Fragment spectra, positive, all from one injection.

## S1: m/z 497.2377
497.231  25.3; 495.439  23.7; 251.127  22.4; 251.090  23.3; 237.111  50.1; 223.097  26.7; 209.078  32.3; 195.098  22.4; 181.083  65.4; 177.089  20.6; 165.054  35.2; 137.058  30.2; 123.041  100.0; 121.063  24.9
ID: Best ion formula, uncertain: C23H38NaO10+. Retention time: 11.3 min.
Peak assignments: 497.231 C23H38NaO10+ (precursor); 251.127 C14H19O4+; 251.090 C13H15O5+; 237.111 C13H17O4+; 223.097 C12H15O4+; 209.078 C9H14NaO4+; 195.098 C9H16NaO3+; 181.083 C8H14NaO3+; 177.089 C9H14NaO2+; 165.054 C9H9O3+; 121.063 C6H10NaO+

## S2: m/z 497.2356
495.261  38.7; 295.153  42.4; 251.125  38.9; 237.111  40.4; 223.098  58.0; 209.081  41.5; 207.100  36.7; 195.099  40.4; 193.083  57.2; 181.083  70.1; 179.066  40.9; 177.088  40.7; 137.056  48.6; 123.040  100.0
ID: Ion C23H38NaO10+, likely [M+Na]+ of C23H38O10; structure open. This scan alone may not settle the call. Retention time: 10.7 min.
Peak assignments: 295.153 C16H23O5+; 251.125 C12H20NaO4+; 237.111 C13H17O4+; 209.081 C11H13O4+; 207.100 C12H15O3+; 195.099 C9H16NaO3+; 193.083 C9H14NaO3+; 181.083 C8H14NaO3+; 179.066 C8H12NaO3+; 177.088 C9H14NaO2+

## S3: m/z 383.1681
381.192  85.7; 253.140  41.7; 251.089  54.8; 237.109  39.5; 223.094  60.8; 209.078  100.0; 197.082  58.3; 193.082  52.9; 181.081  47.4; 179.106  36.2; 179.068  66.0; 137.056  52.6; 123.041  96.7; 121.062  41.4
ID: Ion C17H28NaO8+, likely [M+Na]+ of C17H28O8; structure open. Retention time: 10.9 min.
Peak assignments: 253.140 C12H22NaO4+; 251.089 C11H16NaO5+; 237.109 C11H18NaO4+; 223.094 C10H16NaO4+; 209.078 C9H14NaO4+; 179.106 C11H15O2+; 137.056 C6H10NaO2+; 121.062 C6H10NaO+

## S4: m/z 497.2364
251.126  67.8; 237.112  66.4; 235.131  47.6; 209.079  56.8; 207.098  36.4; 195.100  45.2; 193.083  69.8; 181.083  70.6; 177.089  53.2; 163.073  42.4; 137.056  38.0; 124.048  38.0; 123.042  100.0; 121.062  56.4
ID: Ion C23H38NaO10+, likely [M+Na]+ of C23H38O10; structure open. This scan alone may not settle the call. Retention time: 10.7 min.
Peak assignments: 251.126 C14H19O4+; 237.112 C13H17O4+; 235.131 C14H19O3+; 207.098 C10H16NaO3+; 193.083 C9H14NaO3+; 181.083 C8H14NaO3+; 177.089 C9H14NaO2+; 163.073 C8H12NaO2+; 121.062 C6H10NaO+

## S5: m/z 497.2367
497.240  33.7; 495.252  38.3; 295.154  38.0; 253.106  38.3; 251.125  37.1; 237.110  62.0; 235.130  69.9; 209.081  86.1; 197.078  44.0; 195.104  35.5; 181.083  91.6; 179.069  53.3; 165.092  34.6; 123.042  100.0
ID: Best ion formula, uncertain: C23H38NaO10+. Retention time: 10.7 min.
Peak assignments: 497.240 C23H38NaO10+ (precursor); 295.154 C16H23O5+; 253.106 C13H17O5+; 251.125 C12H20NaO4+; 237.110 C11H18NaO4+; 235.130 C12H20NaO3+; 209.081 C11H13O4+; 197.078 C8H14NaO4+; 181.083 C8H14NaO3+; 179.069 C10H11O3+

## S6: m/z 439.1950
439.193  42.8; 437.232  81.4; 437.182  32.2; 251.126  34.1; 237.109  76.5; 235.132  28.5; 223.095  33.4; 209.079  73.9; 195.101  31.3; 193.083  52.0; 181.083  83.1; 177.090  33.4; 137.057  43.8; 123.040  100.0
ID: Not annotated. Retention time: 10.6 min.

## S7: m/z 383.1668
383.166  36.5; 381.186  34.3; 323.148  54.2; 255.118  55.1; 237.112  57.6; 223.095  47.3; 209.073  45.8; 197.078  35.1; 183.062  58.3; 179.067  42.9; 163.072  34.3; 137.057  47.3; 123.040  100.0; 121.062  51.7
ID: Ion C17H28NaO8+, likely [M+Na]+ of C17H28O8; structure open. Retention time: 11.4 min.
Peak assignments: 383.166 C17H28NaO8+ (precursor); 323.148 C17H23O6+; 237.112 C13H17O4+; 223.095 C12H15O4+; 197.078 C8H14NaO4+; 183.062 C7H12NaO4+; 179.067 C8H12NaO3+; 163.072 C8H12NaO2+; 137.057 C6H10NaO2+; 121.062 C6H10NaO+

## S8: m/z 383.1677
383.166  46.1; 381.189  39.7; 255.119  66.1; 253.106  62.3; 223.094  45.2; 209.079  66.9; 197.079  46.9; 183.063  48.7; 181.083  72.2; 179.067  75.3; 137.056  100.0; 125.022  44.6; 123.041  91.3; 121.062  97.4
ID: Ion C17H28NaO8+, likely [M+Na]+ of C17H28O8; structure open. This scan alone may not settle the call. Retention time: 11.2 min.
Peak assignments: 383.166 C17H28NaO8+ (precursor); 255.119 C11H20NaO5+; 253.106 C13H17O5+; 223.094 C10H16NaO4+; 209.079 C9H14NaO4+; 197.079 C8H14NaO4+; 183.063 C7H12NaO4+; 181.083 C8H14NaO3+; 179.067 C8H12NaO3+; 137.056 C6H10NaO2+; 125.022 C6H5O3+; 121.062 C6H10NaO+

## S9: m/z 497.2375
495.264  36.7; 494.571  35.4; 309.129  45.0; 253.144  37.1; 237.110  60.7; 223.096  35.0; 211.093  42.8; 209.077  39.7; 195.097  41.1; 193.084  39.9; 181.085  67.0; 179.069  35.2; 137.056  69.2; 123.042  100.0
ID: Ion C23H38NaO10+, likely [M+Na]+ of C23H38O10; structure open. This scan alone may not settle the call. Retention time: 11.1 min.
Peak assignments: 309.129 C14H22NaO6+; 237.110 C13H17O4+; 223.096 C12H15O4+; 211.093 C9H16NaO4+; 209.077 C9H14NaO4+; 193.084 C11H13O3+; 181.085 C10H13O3+; 137.056 C6H10NaO2+

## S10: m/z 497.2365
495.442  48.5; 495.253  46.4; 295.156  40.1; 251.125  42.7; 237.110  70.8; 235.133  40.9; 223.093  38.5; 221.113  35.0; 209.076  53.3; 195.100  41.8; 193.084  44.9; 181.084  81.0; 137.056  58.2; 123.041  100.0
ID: Ion C23H38NaO10+, likely [M+Na]+ of C23H38O10; structure open. This scan alone may not settle the call. Retention time: 11.2 min.
Peak assignments: 251.125 C12H20NaO4+; 237.110 C11H18NaO4+; 235.133 C14H19O3+; 223.093 C10H16NaO4+; 181.084 C8H14NaO3+

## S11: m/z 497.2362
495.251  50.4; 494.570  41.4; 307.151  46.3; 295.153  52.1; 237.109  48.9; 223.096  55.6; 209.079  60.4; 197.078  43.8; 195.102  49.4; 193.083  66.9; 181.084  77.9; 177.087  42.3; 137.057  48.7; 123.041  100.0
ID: Best ion formula, uncertain: C23H38NaO10+. Retention time: 10.7 min.
Peak assignments: 307.151 C15H24NaO5+; 295.153 C16H23O5+; 237.109 C11H18NaO4+; 223.096 C12H15O4+; 209.079 C9H14NaO4+; 197.078 C8H14NaO4+; 195.102 C11H15O3+; 193.083 C9H14NaO3+; 137.057 C6H10NaO2+

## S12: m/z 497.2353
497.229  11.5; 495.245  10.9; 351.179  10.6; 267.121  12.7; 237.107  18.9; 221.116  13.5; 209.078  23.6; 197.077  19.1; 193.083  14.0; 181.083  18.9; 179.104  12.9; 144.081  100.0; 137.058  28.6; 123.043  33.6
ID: Best ion formula, uncertain: C23H38NaO10+. This scan alone may not settle the call. Retention time: 11.0 min.

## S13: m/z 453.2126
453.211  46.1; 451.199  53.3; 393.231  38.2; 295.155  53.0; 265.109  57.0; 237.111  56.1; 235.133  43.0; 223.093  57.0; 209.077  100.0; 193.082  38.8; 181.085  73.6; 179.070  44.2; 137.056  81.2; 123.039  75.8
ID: Best ion formula, uncertain: C21H34NaO9+. This scan alone may not settle the call. Retention time: 11.3 min.

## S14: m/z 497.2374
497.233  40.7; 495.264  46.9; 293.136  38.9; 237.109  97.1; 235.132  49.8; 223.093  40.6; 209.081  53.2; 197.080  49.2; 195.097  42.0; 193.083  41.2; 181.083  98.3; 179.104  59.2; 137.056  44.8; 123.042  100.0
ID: Ion C23H38NaO10+, likely [M+Na]+ of C23H38O10; structure open. This scan alone may not settle the call. Retention time: 10.6 min.
Peak assignments: 497.233 C23H38NaO10+ (precursor); 293.136 C14H22NaO5+; 237.109 C11H18NaO4+; 235.132 C14H19O3+; 223.093 C10H16NaO4+; 209.081 C11H13O4+; 197.080 C10H13O4+; 193.083 C9H14NaO3+; 181.083 C8H14NaO3+; 179.104 C9H16NaO2+

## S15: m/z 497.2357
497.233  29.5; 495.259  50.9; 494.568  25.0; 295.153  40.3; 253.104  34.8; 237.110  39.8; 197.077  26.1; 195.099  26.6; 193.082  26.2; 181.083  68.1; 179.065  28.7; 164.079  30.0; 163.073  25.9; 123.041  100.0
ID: Ion C23H38NaO10+, likely [M+Na]+ of C23H38O10; structure open. This scan alone may not settle the call. Retention time: 10.4 min.
Peak assignments: 497.233 C23H38NaO10+ (precursor); 295.153 C16H23O5+; 253.104 C11H18NaO5+; 237.110 C11H18NaO4+; 197.077 C8H14NaO4+; 195.099 C9H16NaO3+; 181.083 C8H14NaO3+; 163.073 C8H12NaO2+

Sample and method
Instrument: maXis
Material: synthetic N-acyl amide mixture from C14:1 fatty acid
Method: LC-MS/MS positive mode, maXis Q-ToF
Run type: standard
Data set: Synthetic mixtures of acyl amides
Accession: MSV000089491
